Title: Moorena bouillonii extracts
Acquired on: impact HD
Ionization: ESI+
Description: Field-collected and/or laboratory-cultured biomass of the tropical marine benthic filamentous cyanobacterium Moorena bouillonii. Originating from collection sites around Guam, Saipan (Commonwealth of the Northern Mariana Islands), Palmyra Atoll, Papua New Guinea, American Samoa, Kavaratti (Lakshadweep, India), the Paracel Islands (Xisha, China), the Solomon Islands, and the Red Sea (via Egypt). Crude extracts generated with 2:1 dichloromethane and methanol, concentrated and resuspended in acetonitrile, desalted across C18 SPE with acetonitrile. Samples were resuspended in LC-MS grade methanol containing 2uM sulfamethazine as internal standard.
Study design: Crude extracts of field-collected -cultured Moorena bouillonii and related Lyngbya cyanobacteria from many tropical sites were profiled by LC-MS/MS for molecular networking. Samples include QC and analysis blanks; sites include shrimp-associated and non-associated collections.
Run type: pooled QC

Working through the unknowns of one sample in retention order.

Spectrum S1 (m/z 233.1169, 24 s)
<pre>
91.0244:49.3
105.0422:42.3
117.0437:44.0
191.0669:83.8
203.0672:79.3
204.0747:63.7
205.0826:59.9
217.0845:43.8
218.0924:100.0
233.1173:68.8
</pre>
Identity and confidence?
Not annotated.

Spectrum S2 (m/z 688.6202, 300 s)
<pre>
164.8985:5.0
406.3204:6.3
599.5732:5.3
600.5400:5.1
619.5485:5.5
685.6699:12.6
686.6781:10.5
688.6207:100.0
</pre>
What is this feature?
Likely inorganic or metal-containing ion.

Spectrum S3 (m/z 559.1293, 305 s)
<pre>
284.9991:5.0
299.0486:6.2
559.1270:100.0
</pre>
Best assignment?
Tentative composition C26H25ClN6NaO3S+. This scan alone may not settle the call.
Candidates for C26H25ClN6O3S [M+Na]+, with the chance of each: N#CCCN(C1CCCC1)S(=O)(=O)c1ccc(Nc2ncc3c(n2)-c2ccc(Cl)cc2NC(=O)C3)cc1 (8%); [C-]#[N+]CCN(C1CCCC1)S(=O)(=O)c1ccc(Nc2ncc3c(n2)-c2ccc(Cl)cc2NC(=O)C3)cc1 (3%); not listed (89%)

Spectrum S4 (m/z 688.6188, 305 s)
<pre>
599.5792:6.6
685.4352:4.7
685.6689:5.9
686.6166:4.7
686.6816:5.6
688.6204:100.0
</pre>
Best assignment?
Likely inorganic or metal-containing ion.

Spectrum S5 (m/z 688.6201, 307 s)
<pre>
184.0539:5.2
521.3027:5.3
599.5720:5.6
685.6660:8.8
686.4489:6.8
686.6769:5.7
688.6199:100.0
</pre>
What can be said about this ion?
Likely inorganic or metal-containing ion. This scan alone may not settle the call.

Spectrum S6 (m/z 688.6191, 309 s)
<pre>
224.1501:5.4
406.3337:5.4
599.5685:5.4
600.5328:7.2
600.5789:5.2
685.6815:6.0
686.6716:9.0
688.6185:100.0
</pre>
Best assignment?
Likely inorganic or metal-containing ion.

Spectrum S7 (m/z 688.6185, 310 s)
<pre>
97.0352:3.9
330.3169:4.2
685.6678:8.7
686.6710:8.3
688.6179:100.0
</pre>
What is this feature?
Likely inorganic or metal-containing ion. This scan alone may not settle the call.

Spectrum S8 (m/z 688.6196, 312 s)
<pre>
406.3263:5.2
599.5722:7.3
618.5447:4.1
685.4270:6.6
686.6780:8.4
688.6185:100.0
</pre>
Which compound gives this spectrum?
Likely inorganic or metal-containing ion.

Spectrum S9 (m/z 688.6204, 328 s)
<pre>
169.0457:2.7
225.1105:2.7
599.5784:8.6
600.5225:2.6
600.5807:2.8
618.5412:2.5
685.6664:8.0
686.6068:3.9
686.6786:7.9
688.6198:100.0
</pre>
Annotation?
Likely inorganic or metal-containing ion. This scan alone may not settle the call.

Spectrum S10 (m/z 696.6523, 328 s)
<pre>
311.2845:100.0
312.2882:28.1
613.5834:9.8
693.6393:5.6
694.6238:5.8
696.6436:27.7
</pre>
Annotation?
Tentative composition C43H86NO5+. This scan alone may not settle the call.

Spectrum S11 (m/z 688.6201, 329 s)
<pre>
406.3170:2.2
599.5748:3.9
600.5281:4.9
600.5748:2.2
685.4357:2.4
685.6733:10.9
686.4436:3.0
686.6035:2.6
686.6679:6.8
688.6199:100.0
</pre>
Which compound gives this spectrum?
Likely inorganic or metal-containing ion.

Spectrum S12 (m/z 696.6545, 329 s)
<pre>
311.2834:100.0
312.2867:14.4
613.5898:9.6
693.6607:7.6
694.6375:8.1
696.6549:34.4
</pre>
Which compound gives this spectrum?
Tentative composition C43H86NO5+. This scan alone may not settle the call.

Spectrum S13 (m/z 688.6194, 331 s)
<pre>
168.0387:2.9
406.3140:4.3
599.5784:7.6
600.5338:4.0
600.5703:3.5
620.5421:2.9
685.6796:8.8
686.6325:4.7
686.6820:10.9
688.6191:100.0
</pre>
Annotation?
Likely inorganic or metal-containing ion.

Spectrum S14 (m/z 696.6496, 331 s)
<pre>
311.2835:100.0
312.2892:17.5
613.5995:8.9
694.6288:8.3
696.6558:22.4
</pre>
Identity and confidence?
Tentative composition C43H86NO5+. This scan alone may not settle the call.

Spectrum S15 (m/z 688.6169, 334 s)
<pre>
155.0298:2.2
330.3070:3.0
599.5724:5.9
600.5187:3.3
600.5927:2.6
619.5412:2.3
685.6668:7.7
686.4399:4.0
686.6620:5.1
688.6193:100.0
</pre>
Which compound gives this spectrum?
Likely inorganic or metal-containing ion.

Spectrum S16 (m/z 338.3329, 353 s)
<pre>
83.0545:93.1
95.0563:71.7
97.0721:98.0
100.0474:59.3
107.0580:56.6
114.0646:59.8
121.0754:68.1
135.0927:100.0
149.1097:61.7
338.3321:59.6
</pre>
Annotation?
Fragments with one fitting formula: 121.0754 C7H9N2+.

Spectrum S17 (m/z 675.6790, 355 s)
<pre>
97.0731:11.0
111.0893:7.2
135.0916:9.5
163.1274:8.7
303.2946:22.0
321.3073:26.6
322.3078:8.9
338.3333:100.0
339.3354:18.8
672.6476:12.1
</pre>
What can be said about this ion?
Fragments with one fitting formula: 135.0916 C8H11N2+.

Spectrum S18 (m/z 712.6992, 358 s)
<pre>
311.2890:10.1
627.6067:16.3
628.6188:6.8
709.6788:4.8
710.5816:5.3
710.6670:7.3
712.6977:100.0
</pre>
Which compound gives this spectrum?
Tentative composition C48H90NO2+. This scan alone may not settle the call.

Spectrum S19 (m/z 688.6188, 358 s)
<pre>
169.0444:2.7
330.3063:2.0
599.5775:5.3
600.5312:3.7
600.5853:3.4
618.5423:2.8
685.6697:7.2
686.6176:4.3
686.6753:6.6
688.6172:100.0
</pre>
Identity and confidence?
Likely inorganic or metal-containing ion. This scan alone may not settle the call.

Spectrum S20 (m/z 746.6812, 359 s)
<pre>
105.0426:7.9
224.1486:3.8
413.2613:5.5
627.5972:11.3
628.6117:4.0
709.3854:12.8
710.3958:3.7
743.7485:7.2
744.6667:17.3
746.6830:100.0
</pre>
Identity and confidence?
Tentative composition C51H88NO2+.

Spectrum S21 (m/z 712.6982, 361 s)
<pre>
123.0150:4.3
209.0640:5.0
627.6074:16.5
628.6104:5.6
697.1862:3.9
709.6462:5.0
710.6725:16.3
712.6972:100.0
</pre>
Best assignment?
Tentative composition C48H90NO2+. This scan alone may not settle the call.

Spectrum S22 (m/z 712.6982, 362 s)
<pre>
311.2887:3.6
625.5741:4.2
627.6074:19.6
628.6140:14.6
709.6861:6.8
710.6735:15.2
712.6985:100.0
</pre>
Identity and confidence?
Tentative composition C48H90NO2+. This scan alone may not settle the call.

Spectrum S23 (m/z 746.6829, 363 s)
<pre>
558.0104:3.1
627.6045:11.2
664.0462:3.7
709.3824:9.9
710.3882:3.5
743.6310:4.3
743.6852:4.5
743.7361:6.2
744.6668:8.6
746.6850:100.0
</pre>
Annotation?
Tentative composition C51H88NO2+. This scan alone may not settle the call.

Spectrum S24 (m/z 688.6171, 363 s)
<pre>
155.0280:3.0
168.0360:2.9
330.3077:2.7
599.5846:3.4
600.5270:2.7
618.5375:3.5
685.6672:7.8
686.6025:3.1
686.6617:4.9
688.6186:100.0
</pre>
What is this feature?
Likely inorganic or metal-containing ion. This scan alone may not settle the call.

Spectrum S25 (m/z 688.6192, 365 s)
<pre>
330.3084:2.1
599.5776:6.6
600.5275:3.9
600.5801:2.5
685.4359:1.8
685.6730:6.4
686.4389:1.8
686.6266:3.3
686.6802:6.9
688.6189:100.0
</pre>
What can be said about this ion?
Likely inorganic or metal-containing ion. This scan alone may not settle the call.

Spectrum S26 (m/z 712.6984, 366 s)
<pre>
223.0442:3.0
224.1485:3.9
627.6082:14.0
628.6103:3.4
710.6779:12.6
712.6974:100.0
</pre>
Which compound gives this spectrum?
Tentative composition C48H90NO2+.

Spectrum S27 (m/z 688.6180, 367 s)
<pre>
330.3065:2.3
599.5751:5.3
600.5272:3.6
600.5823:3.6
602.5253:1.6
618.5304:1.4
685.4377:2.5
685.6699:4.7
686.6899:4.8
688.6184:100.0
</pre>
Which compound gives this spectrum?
Likely inorganic or metal-containing ion. This scan alone may not settle the call.

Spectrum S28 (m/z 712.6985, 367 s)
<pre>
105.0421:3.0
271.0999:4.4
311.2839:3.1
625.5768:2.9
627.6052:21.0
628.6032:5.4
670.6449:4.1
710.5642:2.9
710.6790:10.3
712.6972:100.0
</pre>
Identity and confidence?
Tentative composition C48H90NO2+. This scan alone may not settle the call.

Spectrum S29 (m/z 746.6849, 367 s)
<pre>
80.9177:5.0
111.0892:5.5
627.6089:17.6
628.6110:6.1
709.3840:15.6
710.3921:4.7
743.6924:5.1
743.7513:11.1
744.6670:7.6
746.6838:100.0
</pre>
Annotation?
Tentative composition C51H88NO2+. This scan alone may not settle the call.

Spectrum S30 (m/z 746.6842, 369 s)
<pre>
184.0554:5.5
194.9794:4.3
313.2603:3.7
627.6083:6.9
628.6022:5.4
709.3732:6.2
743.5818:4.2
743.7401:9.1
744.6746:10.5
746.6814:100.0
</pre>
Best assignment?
Tentative composition C51H88NO2+. This scan alone may not settle the call.

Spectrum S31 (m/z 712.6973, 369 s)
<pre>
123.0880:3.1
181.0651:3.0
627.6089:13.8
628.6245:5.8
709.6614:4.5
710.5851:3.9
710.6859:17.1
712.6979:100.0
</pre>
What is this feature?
Tentative composition C48H90NO2+. This scan alone may not settle the call.

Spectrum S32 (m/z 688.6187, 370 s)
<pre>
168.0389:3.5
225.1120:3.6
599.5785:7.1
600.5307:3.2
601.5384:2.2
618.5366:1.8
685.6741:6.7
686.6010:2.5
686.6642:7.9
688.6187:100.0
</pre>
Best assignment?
Likely inorganic or metal-containing ion. This scan alone may not settle the call.

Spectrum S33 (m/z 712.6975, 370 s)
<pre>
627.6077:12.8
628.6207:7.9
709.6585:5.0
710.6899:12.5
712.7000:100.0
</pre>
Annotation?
Tentative composition C48H90NO2+. This scan alone may not settle the call.

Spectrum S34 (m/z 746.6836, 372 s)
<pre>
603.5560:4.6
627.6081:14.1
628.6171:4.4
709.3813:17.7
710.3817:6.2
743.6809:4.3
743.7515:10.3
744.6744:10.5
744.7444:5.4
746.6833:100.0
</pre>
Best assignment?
Tentative composition C51H88NO2+. This scan alone may not settle the call.
